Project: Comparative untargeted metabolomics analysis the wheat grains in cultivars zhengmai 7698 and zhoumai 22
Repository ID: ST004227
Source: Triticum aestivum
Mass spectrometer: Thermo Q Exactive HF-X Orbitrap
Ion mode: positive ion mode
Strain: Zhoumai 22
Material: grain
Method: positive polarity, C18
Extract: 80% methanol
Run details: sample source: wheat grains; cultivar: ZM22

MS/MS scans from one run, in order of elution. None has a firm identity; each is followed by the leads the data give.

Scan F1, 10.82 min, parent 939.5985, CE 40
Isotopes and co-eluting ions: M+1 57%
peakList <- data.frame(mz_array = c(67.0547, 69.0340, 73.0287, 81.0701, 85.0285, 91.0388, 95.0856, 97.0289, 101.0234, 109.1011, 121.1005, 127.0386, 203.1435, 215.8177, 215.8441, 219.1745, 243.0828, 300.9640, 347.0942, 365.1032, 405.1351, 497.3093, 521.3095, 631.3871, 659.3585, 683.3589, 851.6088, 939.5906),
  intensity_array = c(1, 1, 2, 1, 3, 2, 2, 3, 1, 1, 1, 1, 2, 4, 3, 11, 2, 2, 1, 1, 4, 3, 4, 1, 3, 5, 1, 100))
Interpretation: Low-mass fragments fit 109.1011 C8H13+, 101.0234 C4H5O3+, 97.0289 C5H5O2+, 95.0856 C7H11+, 91.0388 C3H7O3+, 85.0285 C4H5O2+, 81.0701 C6H9+, 73.0287 C3H5O2+, 69.0340 C4H5O+, 67.0547 C5H7+.

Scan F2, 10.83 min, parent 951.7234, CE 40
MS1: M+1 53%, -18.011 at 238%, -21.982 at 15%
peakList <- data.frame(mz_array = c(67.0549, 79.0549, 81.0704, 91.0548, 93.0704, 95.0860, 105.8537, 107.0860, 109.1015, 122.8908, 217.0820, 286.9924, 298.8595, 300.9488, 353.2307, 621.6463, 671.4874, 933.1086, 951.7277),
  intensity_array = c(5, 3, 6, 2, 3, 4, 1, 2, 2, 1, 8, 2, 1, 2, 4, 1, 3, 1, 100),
  ion = c("C5H7+", "C6H7+", "C6H9+", "C7H7+", "C7H9+", "C7H11+", NA, "C8H11+", "C8H13+", NA, NA, NA, NA, NA, "C18H34NaO5+", NA, NA, NA, "C57H100NaO9+ (precursor)"))
Interpretation: Tentative composition C57H100NaO9+.

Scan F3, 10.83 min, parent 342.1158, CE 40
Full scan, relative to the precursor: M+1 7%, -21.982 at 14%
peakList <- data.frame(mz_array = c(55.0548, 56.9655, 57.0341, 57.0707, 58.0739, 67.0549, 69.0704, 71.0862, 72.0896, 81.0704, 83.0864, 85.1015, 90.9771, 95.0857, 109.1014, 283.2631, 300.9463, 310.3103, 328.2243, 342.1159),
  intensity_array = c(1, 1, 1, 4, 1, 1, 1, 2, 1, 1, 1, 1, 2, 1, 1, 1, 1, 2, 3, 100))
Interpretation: Low-mass fragments fit 109.1014 C8H13+, 95.0857 C7H11+, 85.1015 C6H13+, 83.0864 C6H11+, 81.0704 C6H9+, 71.0862 C5H11+, 69.0704 C5H9+, 67.0549 C5H7+, 57.0707 C4H9+, 57.0341 C3H5O+, 55.0548 C4H7+.

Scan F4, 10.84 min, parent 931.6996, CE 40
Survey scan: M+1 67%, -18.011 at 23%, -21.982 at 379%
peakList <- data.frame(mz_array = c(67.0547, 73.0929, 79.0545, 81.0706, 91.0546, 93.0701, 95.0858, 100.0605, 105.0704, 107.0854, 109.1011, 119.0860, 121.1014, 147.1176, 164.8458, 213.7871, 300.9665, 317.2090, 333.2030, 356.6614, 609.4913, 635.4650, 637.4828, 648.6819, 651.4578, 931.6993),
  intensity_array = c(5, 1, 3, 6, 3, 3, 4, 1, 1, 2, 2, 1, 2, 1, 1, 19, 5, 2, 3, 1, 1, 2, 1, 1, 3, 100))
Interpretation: Low-mass fragments fit 147.1176 C11H15+, 121.1014 C9H13+, 119.0860 C9H11+, 109.1011 C8H13+, 107.0854 C8H11+, 105.0704 C8H9+, 95.0858 C7H11+, 93.0701 C7H9+, 91.0546 C7H7+, 81.0706 C6H9+, 79.0545 C6H7+, 67.0547 C5H7+.

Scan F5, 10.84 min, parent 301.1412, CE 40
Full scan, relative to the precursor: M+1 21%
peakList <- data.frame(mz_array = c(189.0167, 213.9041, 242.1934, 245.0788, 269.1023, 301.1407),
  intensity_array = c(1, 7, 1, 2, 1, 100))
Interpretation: Composition C16H22NaO4+; not identified further.

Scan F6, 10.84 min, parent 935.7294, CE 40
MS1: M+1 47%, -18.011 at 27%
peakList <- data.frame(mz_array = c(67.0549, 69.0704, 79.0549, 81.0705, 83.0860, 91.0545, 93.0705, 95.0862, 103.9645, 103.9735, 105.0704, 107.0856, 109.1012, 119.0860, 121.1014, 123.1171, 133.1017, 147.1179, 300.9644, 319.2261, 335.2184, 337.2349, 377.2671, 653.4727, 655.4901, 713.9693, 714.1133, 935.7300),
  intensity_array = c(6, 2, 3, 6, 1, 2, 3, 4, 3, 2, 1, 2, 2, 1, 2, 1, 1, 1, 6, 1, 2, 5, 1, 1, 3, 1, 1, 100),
  ion = c("C5H7+", "C5H9+", "C6H7+", "C6H9+", "C6H11+", "C7H7+", "C7H9+", "C7H11+", NA, NA, "C8H9+", "C8H11+", "C8H13+", "C9H11+", "C9H13+", "C9H15+", "C10H13+", "C11H15+", NA, "C18H32NaO3+", NA, "C18H34NaO4+", "C21H38NaO4+", NA, "C39H68NaO6+", NA, NA, "C57H100NaO8+ (precursor)"))
Interpretation: Tentative composition C57H100NaO8+.

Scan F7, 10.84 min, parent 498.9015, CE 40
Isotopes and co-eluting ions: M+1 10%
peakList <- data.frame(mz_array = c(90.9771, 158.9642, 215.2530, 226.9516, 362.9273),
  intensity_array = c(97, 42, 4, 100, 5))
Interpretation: Probably not a sample metabolite as such: salt cluster ion, C7H3O10F6Na6+.

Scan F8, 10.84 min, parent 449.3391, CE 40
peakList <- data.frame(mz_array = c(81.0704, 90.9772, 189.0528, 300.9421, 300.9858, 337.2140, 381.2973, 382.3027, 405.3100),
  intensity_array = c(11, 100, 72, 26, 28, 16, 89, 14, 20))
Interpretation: Composition C29H46NaO2+; not identified further. Another ion of the same compound would help confirm this. The spectrum may be mixed.

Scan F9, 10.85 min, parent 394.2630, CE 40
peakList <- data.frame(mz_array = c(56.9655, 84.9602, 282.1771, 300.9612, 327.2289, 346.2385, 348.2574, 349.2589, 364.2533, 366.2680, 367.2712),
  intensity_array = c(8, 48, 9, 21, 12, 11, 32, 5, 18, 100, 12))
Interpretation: Precursor loses CO to 366.2680, CH2O2 to 348.2574. The spectrum may be mixed.

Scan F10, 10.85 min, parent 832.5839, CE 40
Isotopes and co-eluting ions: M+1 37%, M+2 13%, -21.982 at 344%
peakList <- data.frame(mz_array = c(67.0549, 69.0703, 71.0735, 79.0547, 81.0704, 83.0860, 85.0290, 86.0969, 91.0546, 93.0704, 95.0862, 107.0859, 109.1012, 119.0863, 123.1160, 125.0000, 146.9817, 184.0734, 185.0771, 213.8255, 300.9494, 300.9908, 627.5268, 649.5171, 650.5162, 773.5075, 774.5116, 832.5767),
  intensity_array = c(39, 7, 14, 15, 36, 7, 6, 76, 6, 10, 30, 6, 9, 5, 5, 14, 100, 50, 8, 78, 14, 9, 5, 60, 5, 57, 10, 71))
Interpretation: Low-mass fragments fit 109.1012 C8H13+, 107.0859 C8H11+, 95.0862 C7H11+, 93.0704 C7H9+, 91.0546 C7H7+, 86.0969 C5H12N+, 85.0290 C4H5O2+, 83.0860 C6H11+, 81.0704 C6H9+, 79.0547 C6H7+, 69.0703 C5H9+, 67.0549 C5H7+.

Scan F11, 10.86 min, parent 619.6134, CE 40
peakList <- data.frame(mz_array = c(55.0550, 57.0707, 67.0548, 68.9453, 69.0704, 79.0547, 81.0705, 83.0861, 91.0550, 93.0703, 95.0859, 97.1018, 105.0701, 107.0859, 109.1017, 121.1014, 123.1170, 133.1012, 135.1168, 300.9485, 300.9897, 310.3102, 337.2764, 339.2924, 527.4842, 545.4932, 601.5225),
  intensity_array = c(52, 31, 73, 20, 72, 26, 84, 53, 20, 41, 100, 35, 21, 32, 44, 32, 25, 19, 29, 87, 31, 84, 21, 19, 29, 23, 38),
  ion = c("C4H7+", "C4H9+", "C5H7+", NA, "C5H9+", "C6H7+", "C6H9+", "C6H11+", "C7H7+", "C7H9+", "C7H11+", "C7H13+", "C8H9+", "C8H11+", "C8H13+", "C9H13+", "C9H15+", "C10H13+", "C10H15+", NA, NA, "C20H40NO+", NA, NA, NA, NA, NA))
Interpretation: Tentative composition C40H79N2O2+. The spectrum may be mixed.

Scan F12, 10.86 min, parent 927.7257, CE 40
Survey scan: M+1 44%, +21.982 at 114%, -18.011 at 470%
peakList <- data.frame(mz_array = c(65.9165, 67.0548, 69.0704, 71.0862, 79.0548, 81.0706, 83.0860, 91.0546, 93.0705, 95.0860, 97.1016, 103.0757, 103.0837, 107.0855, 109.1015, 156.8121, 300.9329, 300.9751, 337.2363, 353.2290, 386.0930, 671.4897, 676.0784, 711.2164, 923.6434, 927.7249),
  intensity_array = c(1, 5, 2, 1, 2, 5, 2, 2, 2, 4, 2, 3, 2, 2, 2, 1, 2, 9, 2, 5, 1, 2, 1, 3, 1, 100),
  ion = c(NA, "C5H7+", "C5H9+", "C5H11+", "C6H7+", "C6H9+", "C6H11+", "C7H7+", "C7H9+", "C7H11+", "C7H13+", "C5H11O2+", NA, "C8H11+", "C8H13+", NA, NA, NA, "C18H34NaO4+", NA, NA, "C39H68NaO7+", NA, NA, NA, "C55H100NaO9+ (precursor)"))
Interpretation: Tentative composition C55H100NaO9+.

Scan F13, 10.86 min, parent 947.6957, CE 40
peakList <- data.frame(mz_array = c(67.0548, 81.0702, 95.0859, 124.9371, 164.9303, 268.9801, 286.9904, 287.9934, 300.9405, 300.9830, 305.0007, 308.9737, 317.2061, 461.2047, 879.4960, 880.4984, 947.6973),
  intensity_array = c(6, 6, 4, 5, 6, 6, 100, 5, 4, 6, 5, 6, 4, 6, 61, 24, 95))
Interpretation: Low-mass fragments fit 81.0702 C6H9+, 67.0548 C5H7+. The spectrum may be mixed.

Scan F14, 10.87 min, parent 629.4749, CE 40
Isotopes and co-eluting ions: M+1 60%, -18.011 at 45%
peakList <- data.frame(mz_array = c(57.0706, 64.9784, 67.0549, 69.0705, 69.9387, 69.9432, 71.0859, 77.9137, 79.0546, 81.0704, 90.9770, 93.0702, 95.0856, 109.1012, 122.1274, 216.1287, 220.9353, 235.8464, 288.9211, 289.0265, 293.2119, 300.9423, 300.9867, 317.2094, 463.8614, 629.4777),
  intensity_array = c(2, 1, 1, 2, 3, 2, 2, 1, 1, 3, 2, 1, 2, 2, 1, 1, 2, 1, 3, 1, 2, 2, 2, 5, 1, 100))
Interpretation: Tentative composition C37H66NaO6+.

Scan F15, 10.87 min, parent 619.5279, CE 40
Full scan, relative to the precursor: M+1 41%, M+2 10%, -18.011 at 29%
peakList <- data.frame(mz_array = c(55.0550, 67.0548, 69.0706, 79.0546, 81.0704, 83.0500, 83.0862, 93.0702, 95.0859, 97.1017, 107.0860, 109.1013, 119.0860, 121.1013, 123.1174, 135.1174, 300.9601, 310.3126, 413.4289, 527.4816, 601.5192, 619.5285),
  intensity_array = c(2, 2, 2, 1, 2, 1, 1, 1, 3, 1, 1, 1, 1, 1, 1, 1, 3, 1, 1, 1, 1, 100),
  ion = c("C4H7+", "C5H7+", "C5H9+", "C6H7+", "C6H9+", "C5H7O+", "C6H11+", "C7H9+", "C7H11+", "C7H13+", "C8H11+", "C8H13+", "C9H11+", "C9H13+", "C9H15+", "C10H15+", NA, NA, NA, NA, "C39H69O4+ loss of H2O", "C39H71O5+ (precursor)"))
Interpretation: Tentative composition C39H71O5+. A better scan would help confirm this.
